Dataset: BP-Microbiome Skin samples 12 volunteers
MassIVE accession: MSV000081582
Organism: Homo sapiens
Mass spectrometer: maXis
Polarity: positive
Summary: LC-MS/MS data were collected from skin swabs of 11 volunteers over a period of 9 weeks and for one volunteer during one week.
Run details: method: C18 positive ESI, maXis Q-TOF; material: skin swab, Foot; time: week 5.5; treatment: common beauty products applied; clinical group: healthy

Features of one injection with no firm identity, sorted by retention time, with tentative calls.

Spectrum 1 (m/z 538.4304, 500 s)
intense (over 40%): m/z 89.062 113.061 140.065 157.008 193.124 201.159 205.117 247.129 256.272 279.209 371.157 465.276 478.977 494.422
By mass alone: 113.061 C6H9O2+.

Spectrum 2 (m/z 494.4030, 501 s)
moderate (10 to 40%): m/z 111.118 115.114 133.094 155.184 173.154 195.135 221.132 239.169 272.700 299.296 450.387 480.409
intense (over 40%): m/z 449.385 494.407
Unassigned.

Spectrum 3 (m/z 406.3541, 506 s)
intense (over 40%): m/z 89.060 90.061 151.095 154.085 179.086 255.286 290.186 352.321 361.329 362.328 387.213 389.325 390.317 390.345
Neutral losses: NH3 to 389.325, 3 H2O to 352.321. By mass alone: 89.060 C4H9O2+. Candidate ion formulas, none certain: C22H48NO5+ (score 0.47, explains 50%).

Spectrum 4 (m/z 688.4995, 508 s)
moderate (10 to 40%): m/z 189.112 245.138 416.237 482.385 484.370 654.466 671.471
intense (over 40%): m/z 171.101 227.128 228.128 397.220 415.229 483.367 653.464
Neutral losses: NH3 to 671.471, H2O + NH3 to 653.464.

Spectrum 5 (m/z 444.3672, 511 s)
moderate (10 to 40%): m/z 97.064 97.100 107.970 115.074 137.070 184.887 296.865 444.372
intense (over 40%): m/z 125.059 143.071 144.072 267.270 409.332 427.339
Tentative composition C25H50NO5+.

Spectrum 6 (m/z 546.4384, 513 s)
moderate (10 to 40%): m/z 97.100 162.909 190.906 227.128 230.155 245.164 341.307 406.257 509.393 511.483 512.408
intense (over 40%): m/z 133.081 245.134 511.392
By mass alone: 97.100 C7H13+.

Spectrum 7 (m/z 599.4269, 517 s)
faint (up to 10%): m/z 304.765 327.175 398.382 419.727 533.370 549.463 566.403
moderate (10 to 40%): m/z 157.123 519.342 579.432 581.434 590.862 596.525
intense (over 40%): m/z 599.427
Tentative composition C35H60NaO6+. This ion alone may not settle the call.

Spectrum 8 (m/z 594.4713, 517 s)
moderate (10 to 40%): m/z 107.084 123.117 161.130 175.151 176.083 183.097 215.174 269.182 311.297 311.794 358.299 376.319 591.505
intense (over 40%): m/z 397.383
Likely Daucosterol, CCC(CCC(C)C1CCC2C3CC=C4CC(OC5OC(CO)C(O)C(O)C5O)CCC4(C)C3CCC12C)C(C)C or a close isomer (C35H60O6, [M+NH4]+). Some main peaks are unassigned, so the spectrum may be mixed.

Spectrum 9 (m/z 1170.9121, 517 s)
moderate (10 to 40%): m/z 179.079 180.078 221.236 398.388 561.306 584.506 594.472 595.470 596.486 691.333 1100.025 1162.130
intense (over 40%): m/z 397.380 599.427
Tentative composition C70H124NO12+. This ion alone may not settle the call. Some main peaks are unassigned, so the spectrum may be mixed.

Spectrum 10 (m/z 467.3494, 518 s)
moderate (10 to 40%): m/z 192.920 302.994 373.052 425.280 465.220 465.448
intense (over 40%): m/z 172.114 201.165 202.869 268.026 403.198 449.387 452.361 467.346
Tentative composition C29H48NaO3+. This ion alone may not settle the call. Some main peaks are unassigned, so the spectrum may be mixed.

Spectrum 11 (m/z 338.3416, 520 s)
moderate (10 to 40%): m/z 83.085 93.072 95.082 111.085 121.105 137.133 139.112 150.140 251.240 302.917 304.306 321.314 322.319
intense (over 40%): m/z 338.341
Tentative composition C22H44NO+.

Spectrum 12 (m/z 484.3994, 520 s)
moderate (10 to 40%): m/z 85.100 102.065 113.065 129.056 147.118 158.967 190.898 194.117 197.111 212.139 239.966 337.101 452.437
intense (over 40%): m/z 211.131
Tentative composition C28H54NO5+. Some main peaks are unassigned, so the spectrum may be mixed.

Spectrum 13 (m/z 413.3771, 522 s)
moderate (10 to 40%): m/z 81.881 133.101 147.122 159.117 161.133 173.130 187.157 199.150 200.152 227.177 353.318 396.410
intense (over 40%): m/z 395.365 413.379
The ion is C29H49O+.

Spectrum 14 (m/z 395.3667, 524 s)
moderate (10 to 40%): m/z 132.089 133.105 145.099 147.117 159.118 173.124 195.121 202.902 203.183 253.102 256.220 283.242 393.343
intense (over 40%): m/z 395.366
Tentative composition C29H47+. A better scan would help confirm this. Some main peaks are unassigned, so the spectrum may be mixed.

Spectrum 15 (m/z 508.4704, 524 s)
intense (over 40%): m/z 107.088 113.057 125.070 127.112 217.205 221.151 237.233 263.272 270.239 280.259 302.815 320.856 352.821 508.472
Tentative composition C32H62NO3+. A better scan would help confirm this. Some main peaks are unassigned, so the spectrum may be mixed.

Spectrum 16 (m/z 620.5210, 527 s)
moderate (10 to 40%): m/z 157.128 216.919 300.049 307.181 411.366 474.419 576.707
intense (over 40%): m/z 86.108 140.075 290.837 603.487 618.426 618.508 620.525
Tentative composition C36H71NNaO5+. This ion alone may not settle the call. Some main peaks are unassigned, so the spectrum may be mixed.

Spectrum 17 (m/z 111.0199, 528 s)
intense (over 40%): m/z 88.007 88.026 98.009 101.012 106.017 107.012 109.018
Tentative composition C2H8O3P+. A better scan would help confirm this. Some main peaks are unassigned, so the spectrum may be mixed.

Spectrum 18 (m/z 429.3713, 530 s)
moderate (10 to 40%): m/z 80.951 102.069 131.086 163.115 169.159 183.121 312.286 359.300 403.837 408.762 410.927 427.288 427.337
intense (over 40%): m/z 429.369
The ion is C29H49O2+. A better scan would help confirm this. Some main peaks are unassigned, so the spectrum may be mixed.

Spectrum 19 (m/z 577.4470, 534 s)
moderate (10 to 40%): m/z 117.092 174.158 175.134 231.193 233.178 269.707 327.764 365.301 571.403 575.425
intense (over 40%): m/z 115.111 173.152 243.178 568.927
Tentative composition C35H61O6+. Some main peaks are unassigned, so the spectrum may be mixed.

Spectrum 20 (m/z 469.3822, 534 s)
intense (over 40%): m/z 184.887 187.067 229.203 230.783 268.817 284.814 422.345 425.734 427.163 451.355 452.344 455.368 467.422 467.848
Tentative composition C26H54NaO5+. This ion alone may not settle the call. Some main peaks are unassigned, so the spectrum may be mixed.

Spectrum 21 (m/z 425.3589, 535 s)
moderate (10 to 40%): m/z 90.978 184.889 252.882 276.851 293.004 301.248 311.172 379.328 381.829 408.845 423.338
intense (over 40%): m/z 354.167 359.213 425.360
Tentative composition C24H50NaO4+. This ion alone may not settle the call. Some main peaks are unassigned, so the spectrum may be mixed.

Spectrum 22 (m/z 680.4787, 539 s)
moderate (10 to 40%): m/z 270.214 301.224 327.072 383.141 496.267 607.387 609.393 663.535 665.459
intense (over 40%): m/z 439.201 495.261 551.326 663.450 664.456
Tentative composition C42H67NO4P+.

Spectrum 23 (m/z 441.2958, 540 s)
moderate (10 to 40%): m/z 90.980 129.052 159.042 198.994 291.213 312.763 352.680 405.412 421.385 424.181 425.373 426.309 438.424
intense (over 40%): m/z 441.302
Tentative composition C26H42NaO4+. This ion alone may not settle the call. Some main peaks are unassigned, so the spectrum may be mixed.

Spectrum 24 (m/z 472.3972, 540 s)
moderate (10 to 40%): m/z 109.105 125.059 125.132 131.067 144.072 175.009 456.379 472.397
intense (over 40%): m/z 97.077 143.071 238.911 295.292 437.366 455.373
Neutral losses: NH3 to 455.373. By mass alone: 125.132 C9H17+, 97.077 C5H9N2+. Candidate ion formulas, none certain: C27H54NO5+ (score 0.28, explains 36%).

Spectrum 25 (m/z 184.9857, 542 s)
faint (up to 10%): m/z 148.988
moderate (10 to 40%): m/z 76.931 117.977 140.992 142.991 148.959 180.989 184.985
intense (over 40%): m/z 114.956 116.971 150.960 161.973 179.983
Likely inorganic or metal-containing ion. A better scan would help confirm this.

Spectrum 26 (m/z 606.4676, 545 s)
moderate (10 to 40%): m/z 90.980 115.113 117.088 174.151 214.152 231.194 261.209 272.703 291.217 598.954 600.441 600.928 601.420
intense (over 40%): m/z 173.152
By mass alone: 115.113 C7H15O+.

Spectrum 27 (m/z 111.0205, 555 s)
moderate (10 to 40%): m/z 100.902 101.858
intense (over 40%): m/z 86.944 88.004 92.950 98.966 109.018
Tentative composition C2H8O3P+. A better scan would help confirm this. Some main peaks are unassigned, so the spectrum may be mixed.

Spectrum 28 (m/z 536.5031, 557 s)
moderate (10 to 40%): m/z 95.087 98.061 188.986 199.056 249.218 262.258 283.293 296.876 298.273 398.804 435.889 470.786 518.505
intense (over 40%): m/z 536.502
Tentative composition C34H66NO3+. A better scan would help confirm this. Some main peaks are unassigned, so the spectrum may be mixed.

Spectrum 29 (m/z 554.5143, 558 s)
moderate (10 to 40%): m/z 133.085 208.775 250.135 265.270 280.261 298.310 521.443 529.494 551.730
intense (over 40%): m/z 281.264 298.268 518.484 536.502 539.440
Tentative composition C34H68NO4+. Some main peaks are unassigned, so the spectrum may be mixed.
